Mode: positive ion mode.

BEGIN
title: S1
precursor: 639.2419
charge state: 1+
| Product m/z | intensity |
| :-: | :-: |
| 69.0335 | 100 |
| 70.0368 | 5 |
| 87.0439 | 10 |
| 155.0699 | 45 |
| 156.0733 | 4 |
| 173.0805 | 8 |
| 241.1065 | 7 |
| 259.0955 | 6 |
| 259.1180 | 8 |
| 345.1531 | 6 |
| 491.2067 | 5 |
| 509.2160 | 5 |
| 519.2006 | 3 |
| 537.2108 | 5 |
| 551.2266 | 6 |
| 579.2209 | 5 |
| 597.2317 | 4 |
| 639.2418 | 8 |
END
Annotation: Likely Cochliodone A, CC(=O)OC1(C)C(=O)C2=COC3(CCCC(C)O3)CC2=C(C2=C3CC4(CCCC(C)O4)OC=C3C(=O)C(C)(OC(C)=O)C2=O)C1=O or a close isomer (C34H38O12, [M+H]+). Confidence 0.72. RT 5.2 min.
Assigned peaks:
  69.0335 C4H5O+
  87.0439 C4H7O2+
  155.0699 C8H11O3+
  173.0805 C8H13O4+
  241.1065 C12H17O5+
  259.0955 C15H15O4+
  259.1180 C12H19O6+
  345.1531 C16H25O8+
  491.2067 C29H31O7+ (loss of C5H8O5)
  509.2160 C29H33O8+ (loss of C5H6O4)
  537.2108 C30H33O9+ (loss of C4H6O3)
  551.2266 C31H35O9+ (loss of C3H4O3)
  579.2209 C32H35O10+ (loss of C2H4O2)
  597.2317 C32H37O11+ (loss of C2H2O)
  639.2418 C34H39O12+ (precursor)
Candidates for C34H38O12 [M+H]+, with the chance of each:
  0.43 Cochliodone A, CC(=O)OC1(C)C(=O)C2=COC3(CCCC(C)O3)CC2=C(C2=C3CC4(CCCC(C)O4)OC=C3C(=O)C(C)(OC(C)=O)C2=O)C1=O
  0.05 Cochliodone E, CC(=O)OC1(C)C(=O)C2=COC(CCCC(C)O)=CC2=C(C2=C3C=C(CCCC(C)O)OC=C3C(=O)C(C)(OC(C)=O)C2=O)C1=O
  0.52 other

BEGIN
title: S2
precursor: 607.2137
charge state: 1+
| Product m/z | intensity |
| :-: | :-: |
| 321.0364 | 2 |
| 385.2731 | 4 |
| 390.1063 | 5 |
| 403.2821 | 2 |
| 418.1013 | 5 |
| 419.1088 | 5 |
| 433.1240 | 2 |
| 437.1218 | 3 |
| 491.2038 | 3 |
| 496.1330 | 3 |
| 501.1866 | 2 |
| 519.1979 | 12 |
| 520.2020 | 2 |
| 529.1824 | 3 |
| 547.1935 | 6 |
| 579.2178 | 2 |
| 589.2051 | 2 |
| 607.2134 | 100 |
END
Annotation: C31H36NaO11+; most likely C31H36O11 as [M+Na]+. No structure assigned. Confidence 0.82. RT 5.3 min.
Assigned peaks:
  321.0364 C16H10NaO6+
  390.1063 C21H19NaO6+•
  418.1013 C22H19NaO7+•
  419.1088 C22H20NaO7+ (loss of C9H16O4)
  433.1240 C23H22NaO7+ (loss of C8H14O4)
  496.1330 C24H25NaO10+•
  501.1866 C28H30NaO7+ (loss of C3H6O4)
  519.1979 C28H32NaO8+ (loss of C3H4O3)
  529.1824 C29H30NaO8+ (loss of C2H6O3)
  547.1935 C29H32NaO9+ (loss of C2H4O2)
  579.2178 C30H36NaO10+ (loss of CO)
  589.2051 C31H34NaO10+ (loss of H2O)
  607.2134 C31H36NaO11+ (precursor)

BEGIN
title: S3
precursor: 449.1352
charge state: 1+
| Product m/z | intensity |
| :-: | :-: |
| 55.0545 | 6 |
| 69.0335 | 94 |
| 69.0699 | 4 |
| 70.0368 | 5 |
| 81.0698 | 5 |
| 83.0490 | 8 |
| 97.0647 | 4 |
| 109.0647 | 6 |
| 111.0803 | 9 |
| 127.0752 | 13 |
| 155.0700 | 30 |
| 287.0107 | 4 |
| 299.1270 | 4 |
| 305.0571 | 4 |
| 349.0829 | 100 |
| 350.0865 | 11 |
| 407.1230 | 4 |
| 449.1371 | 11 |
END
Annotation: Fragments with one fitting formula: 155.0700 C8H11O3+, 127.0752 C7H11O2+, 111.0803 C7H11O+, 109.0647 C7H9O+, 83.0490 C5H7O+, 81.0698 C6H9+, 69.0335 C4H5O+, 55.0545 C4H7+. RT 5.3 min.

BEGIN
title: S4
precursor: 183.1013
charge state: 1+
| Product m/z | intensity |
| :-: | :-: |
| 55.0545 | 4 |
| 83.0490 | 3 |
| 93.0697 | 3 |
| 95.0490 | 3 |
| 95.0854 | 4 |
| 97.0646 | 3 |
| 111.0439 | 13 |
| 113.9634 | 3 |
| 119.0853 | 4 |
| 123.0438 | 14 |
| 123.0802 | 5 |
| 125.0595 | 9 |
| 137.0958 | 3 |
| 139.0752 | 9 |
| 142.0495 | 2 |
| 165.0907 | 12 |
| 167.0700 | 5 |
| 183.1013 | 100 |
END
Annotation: C10H15O3+; most likely C10H14O3 as [M+H]+. No structure assigned. Confidence 0.87. RT 5.4 min.
Assigned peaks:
  55.0545 C4H7+ (loss of C6H8O3)
  83.0490 C5H7O+ (loss of C5H8O2)
  93.0697 C7H9+ (loss of C3H6O3)
  95.0490 C6H7O+ (loss of C4H8O2)
  95.0854 C7H11+ (loss of C3H4O3)
  97.0646 C6H9O+ (loss of C4H6O2)
  111.0439 C6H7O2+ (loss of C4H8O)
  119.0853 C9H11+ (loss of CH2O2 + H2O)
  123.0438 C7H7O2+ (loss of C3H8O)
  123.0802 C8H11O+ (loss of C2H4O2)
  125.0595 C7H9O2+ (loss of C3H6O)
  137.0958 C9H13O+ (loss of CH2O2)
  139.0752 C8H11O2+ (loss of C2H4O)
  165.0907 C10H13O2+ (loss of H2O)
  167.0700 C9H11O3+ (loss of CH4)
  183.1013 C10H15O3+ (precursor)

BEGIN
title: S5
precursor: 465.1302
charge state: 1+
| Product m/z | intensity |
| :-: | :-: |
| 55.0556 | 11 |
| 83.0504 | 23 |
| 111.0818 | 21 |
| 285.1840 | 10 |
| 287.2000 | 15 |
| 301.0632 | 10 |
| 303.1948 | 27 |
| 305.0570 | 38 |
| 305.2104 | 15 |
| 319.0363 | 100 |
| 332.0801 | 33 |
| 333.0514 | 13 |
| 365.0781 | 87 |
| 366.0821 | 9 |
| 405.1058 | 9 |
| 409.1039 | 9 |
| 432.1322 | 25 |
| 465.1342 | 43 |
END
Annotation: Tentative composition C29H21O6+. May be an in-source fragment. RT 5.4 min.

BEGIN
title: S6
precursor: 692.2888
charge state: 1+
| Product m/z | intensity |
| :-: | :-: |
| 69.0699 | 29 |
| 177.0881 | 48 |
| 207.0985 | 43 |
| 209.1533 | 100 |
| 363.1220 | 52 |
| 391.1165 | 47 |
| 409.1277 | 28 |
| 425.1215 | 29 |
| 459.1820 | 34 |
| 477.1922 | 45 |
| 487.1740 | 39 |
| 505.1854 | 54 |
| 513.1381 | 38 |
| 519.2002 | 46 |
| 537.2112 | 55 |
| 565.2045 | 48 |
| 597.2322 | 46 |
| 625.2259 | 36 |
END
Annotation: Tentative composition C34H46NO14+. This ion alone may not settle the call. Confidence 0.73. RT 5.5 min.
Assigned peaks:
  69.0699 C5H9+
  209.1533 C13H21O2+
  363.1220 C22H19O5+
  409.1277 C23H21O7+
  425.1215 C23H21O8+
  565.2045 C31H33O10+ (loss of C3H13NO4)
  597.2322 C32H37O11+ (loss of C2H9NO3)
  625.2259 C33H37O12+ (loss of CH9NO2)

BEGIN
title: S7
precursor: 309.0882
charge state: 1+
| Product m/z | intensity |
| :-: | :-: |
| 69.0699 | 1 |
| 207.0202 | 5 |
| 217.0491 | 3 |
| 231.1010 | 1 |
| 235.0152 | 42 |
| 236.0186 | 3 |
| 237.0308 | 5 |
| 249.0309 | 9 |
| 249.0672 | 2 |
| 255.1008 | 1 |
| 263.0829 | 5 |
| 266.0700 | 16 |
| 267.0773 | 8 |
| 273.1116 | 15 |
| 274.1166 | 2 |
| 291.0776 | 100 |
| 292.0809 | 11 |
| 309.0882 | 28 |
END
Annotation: C16H18ClO4+; most likely C16H17ClO4 as [M+H]+. No structure assigned. Confidence 0.86. RT 5.5 min.
Assigned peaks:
  207.0202 C11H8ClO2+ (loss of C5H10O2)
  235.0152 C12H8ClO3+ (loss of C4H10O)
  237.0308 C12H10ClO3+ (loss of C4H8O)
  249.0309 C13H10ClO3+ (loss of C3H8O)
  263.0829 C15H16ClO2+ (loss of CH2O2)
  266.0700 C14H15ClO3+•
  267.0773 C14H16ClO3+ (loss of C2H2O)
  273.1116 C16H17O4+ (loss of HCl)
  291.0776 C16H16ClO3+ (loss of H2O)
  309.0882 C16H18ClO4+ (precursor)

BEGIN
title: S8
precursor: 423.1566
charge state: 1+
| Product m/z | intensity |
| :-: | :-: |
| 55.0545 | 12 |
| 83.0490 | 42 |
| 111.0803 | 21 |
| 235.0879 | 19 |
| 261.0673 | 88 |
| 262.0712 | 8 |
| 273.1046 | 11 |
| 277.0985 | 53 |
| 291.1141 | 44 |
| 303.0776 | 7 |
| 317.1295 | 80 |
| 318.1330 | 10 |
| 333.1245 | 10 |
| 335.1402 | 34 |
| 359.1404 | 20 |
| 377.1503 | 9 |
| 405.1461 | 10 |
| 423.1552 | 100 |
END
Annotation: C22H28ClO6+; most likely C22H27ClO6 as [M+H]+. No structure assigned. This scan alone may not settle the call. Confidence 0.79. RT 5.6 min.
Assigned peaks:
  55.0545 C4H7+
  83.0490 C5H7O+
  111.0803 C7H11O+
  235.0879 C14H16ClO+ (loss of C8H12O5)
  261.0673 C15H14ClO2+ (loss of C7H14O4)
  273.1046 C17H18ClO+ (loss of C5H10O5)
  277.0985 C16H18ClO2+ (loss of C6H10O4)
  291.1141 C17H20ClO2+ (loss of C5H8O4)
  303.0776 C17H16ClO3+ (loss of C5H12O3)
  317.1295 C19H22ClO2+ (loss of C3H6O4)
  333.1245 C19H22ClO3+ (loss of C3H6O3)
  335.1402 C19H24ClO3+ (loss of C3H4O3)
  359.1404 C21H24ClO3+ (loss of CH2O2 + H2O)
  377.1503 C21H26ClO4+ (loss of CH2O2)
  405.1461 C22H26ClO5+ (loss of H2O)
  423.1552 C22H28ClO6+ (precursor)

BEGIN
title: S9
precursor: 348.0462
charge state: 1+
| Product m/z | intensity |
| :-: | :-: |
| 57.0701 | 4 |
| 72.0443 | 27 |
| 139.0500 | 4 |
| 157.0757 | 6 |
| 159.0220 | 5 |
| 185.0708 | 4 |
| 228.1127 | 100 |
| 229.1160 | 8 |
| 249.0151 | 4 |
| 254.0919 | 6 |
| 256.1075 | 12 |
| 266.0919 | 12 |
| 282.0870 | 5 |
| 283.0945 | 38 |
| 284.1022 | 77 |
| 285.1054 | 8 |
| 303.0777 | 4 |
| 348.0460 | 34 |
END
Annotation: Tentative composition C15H14N3O3S2+. Confidence 0.51. RT 5.6 min.
Assigned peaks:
  72.0443 C3H6NO+
  157.0757 C10H9N2+ (loss of C5H5NO3S2)
  228.1127 C13H14N3O+ (loss of C2O2S2)
  249.0151 C11H9N2OS2+ (loss of C4H5NO2)
  254.0919 C14H12N3O2+ (loss of CH2OS2)
  256.1075 C14H14N3O2+ (loss of COS2)
  266.0919 C15H12N3O2+ (loss of H2OS2)
  282.0870 C15H12N3O3+ (loss of H2S2)
  283.0945 C15H13N3O3+•
  284.1022 C15H14N3O3+ (loss of S2)
  348.0460 C15H14N3O3S2+ (precursor)

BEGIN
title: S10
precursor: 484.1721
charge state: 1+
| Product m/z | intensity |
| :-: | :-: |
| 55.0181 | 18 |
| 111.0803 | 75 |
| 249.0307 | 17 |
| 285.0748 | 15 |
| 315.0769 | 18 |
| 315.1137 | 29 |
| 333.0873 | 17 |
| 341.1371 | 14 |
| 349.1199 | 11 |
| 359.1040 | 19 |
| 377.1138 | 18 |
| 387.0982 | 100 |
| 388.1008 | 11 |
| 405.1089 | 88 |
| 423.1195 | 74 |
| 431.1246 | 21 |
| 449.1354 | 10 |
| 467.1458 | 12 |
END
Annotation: Tentative composition C23H31ClNO8+. Confidence 0.58. RT 5.7 min.
Assigned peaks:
  55.0181 C3H3O+
  111.0803 C7H11O+
  249.0307 C13H10ClO3+
  285.0748 C13H16ClNO4+•
  315.1137 C19H20ClO2+ (loss of C4H11NO6)
  333.0873 C18H18ClO4+ (loss of C5H13NO4)
  349.1199 C19H22ClO4+ (loss of C4H9NO4)
  359.1040 C20H20ClO4+ (loss of C3H11NO4)
  377.1138 C20H22ClO5+ (loss of C3H9NO3)
  387.0982 C21H20ClO5+ (loss of C2H11NO3)
  405.1089 C21H22ClO6+ (loss of C2H9NO2)
  423.1195 C21H24ClO7+ (loss of C2H7NO)
  431.1246 C23H24ClO6+ (loss of 2 H2O + NH3)
  449.1354 C23H26ClO7+ (loss of H2O + NH3)
  467.1458 C23H28ClO8+ (loss of NH3)
Candidates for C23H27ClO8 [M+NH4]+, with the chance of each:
  0.18 Chaetoviridin I, CCC(C)C=CC1=CC2=C(Cl)C(=O)C3(C)OC(=O)C4=C(C(C)C(C)O)OC(O1)C2(O)C43O
  0.82 other

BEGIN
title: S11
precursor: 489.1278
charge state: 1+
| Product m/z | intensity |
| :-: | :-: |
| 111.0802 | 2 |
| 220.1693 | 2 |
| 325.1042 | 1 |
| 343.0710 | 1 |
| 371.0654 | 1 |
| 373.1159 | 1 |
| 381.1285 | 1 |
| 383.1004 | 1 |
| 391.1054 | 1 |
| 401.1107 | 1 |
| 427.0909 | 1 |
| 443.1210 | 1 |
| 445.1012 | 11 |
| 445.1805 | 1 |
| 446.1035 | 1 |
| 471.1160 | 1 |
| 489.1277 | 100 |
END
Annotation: C23H27ClNaO8+; most likely C23H27ClO8 as [M+Na]+. No structure assigned. This ion alone may not settle the call. Confidence 0.86. RT 5.7 min.
Assigned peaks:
  111.0802 C7H11O+
  343.0710 C17H17ClNaO4+ (loss of C6H10O4)
  371.0654 C18H17ClNaO5+ (loss of C5H10O3)
  373.1159 C19H23ClNaO4+ (loss of C4H4O4)
  383.1004 C20H21ClNaO4+ (loss of C3H6O4)
  401.1107 C20H23ClNaO5+ (loss of C3H4O3)
  427.0909 C21H21ClNaO6+ (loss of C2H6O2)
  443.1210 C22H25ClNaO6+ (loss of CH2O2)
  445.1012 C21H23ClNaO7+ (loss of C2H4O)
  471.1160 C23H25ClNaO7+ (loss of H2O)
  489.1277 C23H27ClNaO8+ (precursor)

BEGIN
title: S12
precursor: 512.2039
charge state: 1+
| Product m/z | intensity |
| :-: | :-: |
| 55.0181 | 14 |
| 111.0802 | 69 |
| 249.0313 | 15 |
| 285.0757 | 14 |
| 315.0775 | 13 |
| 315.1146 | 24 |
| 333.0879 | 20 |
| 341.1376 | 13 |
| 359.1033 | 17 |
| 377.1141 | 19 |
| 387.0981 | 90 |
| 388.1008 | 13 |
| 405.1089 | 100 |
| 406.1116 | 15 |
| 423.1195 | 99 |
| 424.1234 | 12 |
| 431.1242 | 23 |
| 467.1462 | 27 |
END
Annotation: Neutral losses: C2H7N to 467.1462. Fragments with one fitting formula: 111.0802 C7H11O+, 55.0181 C3H3O+. RT 5.7 min.

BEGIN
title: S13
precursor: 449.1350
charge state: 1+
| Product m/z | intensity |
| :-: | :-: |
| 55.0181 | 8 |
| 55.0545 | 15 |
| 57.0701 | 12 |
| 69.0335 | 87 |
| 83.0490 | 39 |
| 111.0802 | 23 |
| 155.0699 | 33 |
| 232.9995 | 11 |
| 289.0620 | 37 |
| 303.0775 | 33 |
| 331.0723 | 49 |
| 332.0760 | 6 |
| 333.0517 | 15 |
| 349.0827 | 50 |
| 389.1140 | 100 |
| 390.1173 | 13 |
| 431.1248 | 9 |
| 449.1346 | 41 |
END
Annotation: Neutral losses: C2H4O2 to 389.1140, C6H10O4 to 303.0775. Fragments with one fitting formula: 155.0699 C8H11O3+, 111.0802 C7H11O+, 83.0490 C5H7O+, 69.0335 C4H5O+, 57.0701 C4H9+, 55.0545 C4H7+, 55.0181 C3H3O+. Ranked ion formulas (unconfirmed): C23H26ClO7+ (score 0.18, explains 91%). RT 5.7 min.

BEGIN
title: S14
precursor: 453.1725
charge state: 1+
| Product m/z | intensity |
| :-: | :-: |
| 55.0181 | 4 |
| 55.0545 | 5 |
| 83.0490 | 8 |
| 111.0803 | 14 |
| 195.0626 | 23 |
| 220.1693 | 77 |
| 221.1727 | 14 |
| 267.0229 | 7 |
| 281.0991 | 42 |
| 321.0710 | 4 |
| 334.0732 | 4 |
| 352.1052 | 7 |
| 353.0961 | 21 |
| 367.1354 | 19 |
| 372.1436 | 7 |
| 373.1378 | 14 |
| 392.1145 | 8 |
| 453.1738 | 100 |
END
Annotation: Tentative composition C20H30NaO10+. This ion alone may not settle the call. RT 5.7 min.

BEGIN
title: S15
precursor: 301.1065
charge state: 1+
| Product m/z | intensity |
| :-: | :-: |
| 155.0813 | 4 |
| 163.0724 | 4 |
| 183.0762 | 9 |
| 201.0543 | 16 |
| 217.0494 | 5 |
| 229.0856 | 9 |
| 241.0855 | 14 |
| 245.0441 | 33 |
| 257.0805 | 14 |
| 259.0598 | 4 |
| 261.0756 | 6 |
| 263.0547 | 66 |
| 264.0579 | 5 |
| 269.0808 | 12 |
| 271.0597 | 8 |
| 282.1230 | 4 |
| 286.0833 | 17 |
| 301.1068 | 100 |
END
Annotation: C17H17O5+; most likely C17H16O5 as [M+H]+. No structure assigned. Confidence 0.79. RT 5.8 min.
Assigned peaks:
  201.0543 C12H9O3+ (loss of C5H8O2)
  217.0494 C12H9O4+ (loss of C5H8O)
  229.0856 C14H13O3+ (loss of C3H4O2)
  241.0855 C15H13O3+ (loss of C2H4O2)
  245.0441 C13H9O5+ (loss of C4H8)
  257.0805 C15H13O4+ (loss of C2H4O)
  259.0598 C14H11O5+ (loss of C3H6)
  261.0756 C14H13O5+ (loss of C3H4)
  269.0808 C16H13O4+ (loss of CH4O)
  271.0597 C15H11O5+ (loss of C2H6)
  286.0833 C16H14O5+•
  301.1068 C17H17O5+ (precursor)

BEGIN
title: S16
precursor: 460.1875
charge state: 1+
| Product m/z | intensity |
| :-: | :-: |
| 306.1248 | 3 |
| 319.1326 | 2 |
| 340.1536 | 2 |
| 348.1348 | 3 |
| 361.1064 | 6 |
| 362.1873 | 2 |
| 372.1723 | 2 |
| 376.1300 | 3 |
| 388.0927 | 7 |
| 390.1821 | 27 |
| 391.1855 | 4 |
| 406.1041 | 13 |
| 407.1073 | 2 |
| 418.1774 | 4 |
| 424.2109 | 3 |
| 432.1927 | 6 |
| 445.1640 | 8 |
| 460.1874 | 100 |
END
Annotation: Neutral losses: CO to 432.1927, HCl to 424.2109, C2H2O to 418.1774. RT 5.8 min.

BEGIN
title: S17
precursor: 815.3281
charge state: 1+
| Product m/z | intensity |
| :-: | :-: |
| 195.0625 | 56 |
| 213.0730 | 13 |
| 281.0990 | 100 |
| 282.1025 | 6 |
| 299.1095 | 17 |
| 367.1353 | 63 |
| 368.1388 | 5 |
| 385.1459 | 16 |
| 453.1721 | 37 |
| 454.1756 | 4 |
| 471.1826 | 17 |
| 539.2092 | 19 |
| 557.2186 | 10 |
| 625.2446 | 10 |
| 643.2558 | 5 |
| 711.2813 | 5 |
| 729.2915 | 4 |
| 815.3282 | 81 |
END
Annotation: [M+Na]+ of C36H56O19, probably CC(O)CC(=O)OC(C)CC(=O)OC(C)CC(=O)OC(C)CC(=O)OC(C)CC(=O)OC(C)CC(=O)OC(C)CC(=O)OC(C)CC(=O)OC(C)CC(=O)O. Class: Carboxylic acids and derivatives. Confidence 0.79. RT 5.8 min.
Assigned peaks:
  195.0625 C8H12NaO4+
  213.0730 C8H14NaO5+
  281.0990 C12H18NaO6+
  299.1095 C12H20NaO7+
  367.1353 C16H24NaO8+
  385.1459 C16H26NaO9+
  453.1721 C20H30NaO10+
  471.1826 C20H32NaO11+
  557.2186 C24H38NaO13+
  625.2446 C28H42NaO14+ (loss of C8H14O5)
  643.2558 C28H44NaO15+ (loss of C8H12O4)
  711.2813 C32H48NaO16+ (loss of C4H8O3)
  729.2915 C32H50NaO17+ (loss of C4H6O2)
  815.3282 C36H56NaO19+ (precursor)
Candidates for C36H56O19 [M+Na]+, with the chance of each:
  0.79 CC(O)CC(=O)OC(C)CC(=O)OC(C)CC(=O)OC(C)CC(=O)OC(C)CC(=O)OC(C)CC(=O)OC(C)CC(=O)OC(C)CC(=O)OC(C)CC(=O)O
  0.21 other

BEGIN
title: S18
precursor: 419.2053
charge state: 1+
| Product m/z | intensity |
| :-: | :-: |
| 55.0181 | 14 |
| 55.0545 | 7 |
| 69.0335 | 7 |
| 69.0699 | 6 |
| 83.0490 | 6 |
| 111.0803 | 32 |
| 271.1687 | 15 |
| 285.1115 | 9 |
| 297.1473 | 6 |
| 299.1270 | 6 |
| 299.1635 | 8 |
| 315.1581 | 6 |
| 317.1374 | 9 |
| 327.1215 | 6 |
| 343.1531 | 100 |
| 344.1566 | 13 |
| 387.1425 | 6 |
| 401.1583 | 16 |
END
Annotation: C23H31O7+; most likely C23H30O7 as [M+H]+. No structure assigned. Confidence 0.85. RT 5.8 min.
Assigned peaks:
  55.0181 C3H3O+
  55.0545 C4H7+
  69.0335 C4H5O+
  69.0699 C5H9+
  83.0490 C5H7O+
  111.0803 C7H11O+
  271.1687 C18H23O2+ (loss of C5H8O5)
  285.1115 C17H17O4+ (loss of C6H14O3)
  297.1473 C19H21O3+ (loss of C4H10O4)
  299.1270 C18H19O4+ (loss of C5H12O3)
  299.1635 C19H23O3+ (loss of C4H8O4)
  315.1581 C19H23O4+ (loss of C4H8O3)
  317.1374 C18H21O5+ (loss of C5H10O2)
  343.1531 C20H23O5+ (loss of C3H8O2)

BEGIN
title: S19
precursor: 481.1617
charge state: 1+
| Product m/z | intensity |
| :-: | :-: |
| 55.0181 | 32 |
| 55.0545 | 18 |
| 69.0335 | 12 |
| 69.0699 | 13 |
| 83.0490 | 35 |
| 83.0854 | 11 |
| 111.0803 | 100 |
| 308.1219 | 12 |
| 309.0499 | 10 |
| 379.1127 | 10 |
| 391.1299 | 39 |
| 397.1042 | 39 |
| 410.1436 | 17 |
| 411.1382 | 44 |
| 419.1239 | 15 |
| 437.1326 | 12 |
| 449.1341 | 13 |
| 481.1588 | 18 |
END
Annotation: Tentative composition C24H30ClO8+. This scan alone may not settle the call. Confidence 0.67. RT 5.9 min.
Assigned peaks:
  55.0181 C3H3O+
  55.0545 C4H7+
  69.0335 C4H5O+
  69.0699 C5H9+
  83.0490 C5H7O+
  83.0854 C6H11+
  111.0803 C7H11O+
  391.1299 C21H24ClO5+ (loss of C3H6O3)
  397.1042 C19H22ClO7+ (loss of C5H8O)
  419.1239 C22H24ClO6+ (loss of C2H6O2)
  449.1341 C23H26ClO7+ (loss of CH4O)
  481.1588 C24H30ClO8+ (precursor)

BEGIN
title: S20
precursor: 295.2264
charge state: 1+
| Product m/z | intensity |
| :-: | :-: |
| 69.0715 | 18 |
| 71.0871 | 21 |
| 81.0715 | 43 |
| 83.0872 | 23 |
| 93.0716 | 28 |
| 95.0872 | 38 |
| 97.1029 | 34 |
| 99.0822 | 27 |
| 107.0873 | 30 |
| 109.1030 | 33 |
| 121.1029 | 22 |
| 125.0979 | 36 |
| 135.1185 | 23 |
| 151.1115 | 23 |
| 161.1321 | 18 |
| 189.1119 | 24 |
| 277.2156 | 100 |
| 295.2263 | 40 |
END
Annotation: The ion is C18H31O3+. This scan alone may not settle the call. Much of the strong signal is not assigned to this ion. RT 5.9 min.

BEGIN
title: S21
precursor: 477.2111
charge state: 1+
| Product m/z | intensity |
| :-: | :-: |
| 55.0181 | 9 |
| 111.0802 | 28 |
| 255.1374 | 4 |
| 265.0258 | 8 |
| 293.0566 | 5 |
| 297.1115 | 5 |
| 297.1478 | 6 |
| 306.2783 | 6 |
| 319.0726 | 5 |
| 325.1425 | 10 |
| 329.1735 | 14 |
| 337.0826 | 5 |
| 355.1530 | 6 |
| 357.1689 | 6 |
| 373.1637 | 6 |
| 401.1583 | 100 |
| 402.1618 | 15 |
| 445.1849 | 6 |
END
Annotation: C25H33O9+; most likely C25H32O9 as [M+H]+. No structure assigned. Confidence 0.83. RT 5.9 min.
Assigned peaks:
  55.0181 C3H3O+
  111.0802 C7H11O+
  255.1374 C17H19O2+
  297.1115 C18H17O4+ (loss of C7H16O5)
  297.1478 C19H21O3+ (loss of C6H12O6)
  325.1425 C20H21O4+ (loss of C5H12O5)
  329.1735 C20H25O4+ (loss of C5H8O5)
  355.1530 C21H23O5+ (loss of C4H10O4)
  357.1689 C21H25O5+ (loss of C4H8O4)
  373.1637 C21H25O6+ (loss of C4H8O3)
  401.1583 C22H25O7+ (loss of C3H8O2)
  445.1849 C24H29O8+ (loss of CH4O)

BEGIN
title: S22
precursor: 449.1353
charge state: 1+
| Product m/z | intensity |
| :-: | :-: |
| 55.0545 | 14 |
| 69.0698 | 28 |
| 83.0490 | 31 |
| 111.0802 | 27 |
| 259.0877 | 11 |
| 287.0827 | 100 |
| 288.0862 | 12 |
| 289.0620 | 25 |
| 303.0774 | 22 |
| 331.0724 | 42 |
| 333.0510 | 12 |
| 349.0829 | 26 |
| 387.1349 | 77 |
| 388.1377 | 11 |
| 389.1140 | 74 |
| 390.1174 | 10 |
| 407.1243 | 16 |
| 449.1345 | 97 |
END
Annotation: Neutral losses: C2H2O to 407.1243, C2H4O2 to 389.1140, C6H10O4 to 303.0774, C6H10O5 to 287.0827. Fragments with one fitting formula: 111.0802 C7H11O+, 83.0490 C5H7O+, 69.0698 C5H9+, 55.0545 C4H7+. Ranked ion formulas (unconfirmed): C23H26ClO7+ (score 0.13, explains 90%). RT 5.9 min.

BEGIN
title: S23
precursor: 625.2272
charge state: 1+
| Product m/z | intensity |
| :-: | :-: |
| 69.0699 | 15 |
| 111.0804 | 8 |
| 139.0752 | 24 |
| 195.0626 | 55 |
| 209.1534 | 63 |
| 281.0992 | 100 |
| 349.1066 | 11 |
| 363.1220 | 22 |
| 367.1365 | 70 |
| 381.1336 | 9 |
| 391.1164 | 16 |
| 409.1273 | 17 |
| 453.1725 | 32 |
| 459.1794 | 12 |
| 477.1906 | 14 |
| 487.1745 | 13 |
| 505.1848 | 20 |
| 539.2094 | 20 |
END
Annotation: The ion is C33H37O12+. This scan alone may not settle the call. RT 6.0 min.

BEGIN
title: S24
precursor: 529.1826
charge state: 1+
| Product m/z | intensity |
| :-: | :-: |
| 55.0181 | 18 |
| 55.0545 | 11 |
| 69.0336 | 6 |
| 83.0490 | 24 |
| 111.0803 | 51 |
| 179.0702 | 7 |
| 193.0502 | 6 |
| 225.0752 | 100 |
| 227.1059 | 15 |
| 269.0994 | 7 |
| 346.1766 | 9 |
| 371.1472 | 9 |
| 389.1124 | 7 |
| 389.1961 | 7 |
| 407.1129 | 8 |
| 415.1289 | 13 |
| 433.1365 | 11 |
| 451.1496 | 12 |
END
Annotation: Fragments with one fitting formula: 111.0803 C7H11O+, 83.0490 C5H7O+, 69.0336 C4H5O+, 55.0545 C4H7+, 55.0181 C3H3O+. RT 6.0 min.

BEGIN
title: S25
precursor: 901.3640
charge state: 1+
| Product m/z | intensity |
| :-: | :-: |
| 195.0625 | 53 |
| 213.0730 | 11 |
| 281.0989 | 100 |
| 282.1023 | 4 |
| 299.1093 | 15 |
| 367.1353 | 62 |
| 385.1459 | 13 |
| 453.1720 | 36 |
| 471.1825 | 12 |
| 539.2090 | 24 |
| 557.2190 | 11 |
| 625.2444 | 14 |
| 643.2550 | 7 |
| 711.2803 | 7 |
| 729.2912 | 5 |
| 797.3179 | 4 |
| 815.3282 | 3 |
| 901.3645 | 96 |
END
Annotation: [M+Na]+ of C40H62O21, probably CC(O)CC(=O)OC(C)CC(=O)OC(C)CC(=O)OC(C)CC(=O)OC(C)CC(=O)OC(C)CC(=O)OC(C)CC(=O)OC(C)CC(=O)OC(C)CC(=O)OC(C)CC(=O)O. Class: Carboxylic acids and derivatives. Confidence 0.77. RT 6.1 min.
Assigned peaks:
  195.0625 C8H12NaO4+
  213.0730 C8H14NaO5+
  281.0989 C12H18NaO6+
  299.1093 C12H20NaO7+
  367.1353 C16H24NaO8+
  385.1459 C16H26NaO9+
  453.1720 C20H30NaO10+
  471.1825 C20H32NaO11+
  539.2090 C24H36NaO12+
  557.2190 C24H38NaO13+
  625.2444 C28H42NaO14+
  643.2550 C28H44NaO15+
  711.2803 C32H48NaO16+ (loss of C8H14O5)
  729.2912 C32H50NaO17+ (loss of C8H12O4)
  797.3179 C36H54NaO18+ (loss of C4H8O3)
  901.3645 C40H62NaO21+ (precursor)
Candidates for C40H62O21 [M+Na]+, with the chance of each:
  0.77 CC(O)CC(=O)OC(C)CC(=O)OC(C)CC(=O)OC(C)CC(=O)OC(C)CC(=O)OC(C)CC(=O)OC(C)CC(=O)OC(C)CC(=O)OC(C)CC(=O)OC(C)CC(=O)O
  0.23 other

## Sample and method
Species: Alternaria
MS platform: Q Exactive
Extract: ethyl acetate
Material: fungal culture extract
Method: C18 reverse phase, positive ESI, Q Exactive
Time: 3 weeks
Dataset: Chemical and Genetic Fungal Diversity
Tags: LCMS, ALTERNARIA
Repository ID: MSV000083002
